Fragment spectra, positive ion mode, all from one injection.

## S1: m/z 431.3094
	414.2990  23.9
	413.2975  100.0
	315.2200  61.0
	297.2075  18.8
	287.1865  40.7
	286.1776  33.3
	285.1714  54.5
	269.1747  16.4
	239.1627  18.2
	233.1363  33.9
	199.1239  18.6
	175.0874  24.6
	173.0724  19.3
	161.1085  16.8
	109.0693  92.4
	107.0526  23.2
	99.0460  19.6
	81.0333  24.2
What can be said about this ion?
Mass differences fit H2O to 413.2975. By mass alone: 81.0333 C5H5O+. No confident formula. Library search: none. RT 3.5 min.

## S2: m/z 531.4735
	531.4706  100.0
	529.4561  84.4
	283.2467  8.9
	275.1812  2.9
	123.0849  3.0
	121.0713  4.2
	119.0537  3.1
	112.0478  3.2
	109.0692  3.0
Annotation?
Tentative formulas, best first: C30H63N2O5+ (score 0.16, explains 40%). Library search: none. RT 7.9 min.

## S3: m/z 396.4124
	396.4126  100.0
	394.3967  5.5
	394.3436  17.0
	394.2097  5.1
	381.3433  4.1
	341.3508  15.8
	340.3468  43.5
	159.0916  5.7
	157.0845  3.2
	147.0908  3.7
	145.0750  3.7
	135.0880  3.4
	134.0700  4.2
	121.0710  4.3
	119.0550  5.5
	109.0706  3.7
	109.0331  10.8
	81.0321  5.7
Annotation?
By mass alone: 159.0916 C10H11N2+. No confident formula. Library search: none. RT 7.8 min.

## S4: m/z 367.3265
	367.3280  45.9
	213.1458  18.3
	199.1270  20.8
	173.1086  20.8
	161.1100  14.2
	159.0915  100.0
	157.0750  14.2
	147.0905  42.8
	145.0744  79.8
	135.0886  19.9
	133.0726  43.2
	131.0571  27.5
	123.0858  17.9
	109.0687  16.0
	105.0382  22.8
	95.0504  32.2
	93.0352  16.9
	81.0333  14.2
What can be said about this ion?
By mass alone: 159.0915 C10H11N2+, 81.0333 C5H5O+. No confident formula. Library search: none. RT 6.5 min.

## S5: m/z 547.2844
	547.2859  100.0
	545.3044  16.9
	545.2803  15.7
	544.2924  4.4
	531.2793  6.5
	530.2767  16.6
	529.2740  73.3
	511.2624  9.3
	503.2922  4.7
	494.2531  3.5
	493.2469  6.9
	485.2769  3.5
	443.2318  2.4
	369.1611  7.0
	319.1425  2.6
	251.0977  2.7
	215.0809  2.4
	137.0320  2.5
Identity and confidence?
Mass differences fit 2 H2O to 511.2624. Tentative formulas, best first: C29H43N2O6S+ (score 0.59, explains 43%). Top candidate: [M+H]+ of C29H42N2O6S. Assuming C29H43N2O6S+: assigned ions: 529.2740 C29H41N2O5S+, 511.2624 C29H39N2O4S+. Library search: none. RT 3.3 min.

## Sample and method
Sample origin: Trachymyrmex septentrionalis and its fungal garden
Instrument: impact HD
Latitude and longitude as deposited: 34.70 N, 78.62 W
Chamber: top
Material: fungus garden
Extract: dichloromethane:methanol 2:1
Dataset: Trachymyrmex septentrionalis fungus gardens - NJ2017-NC2019
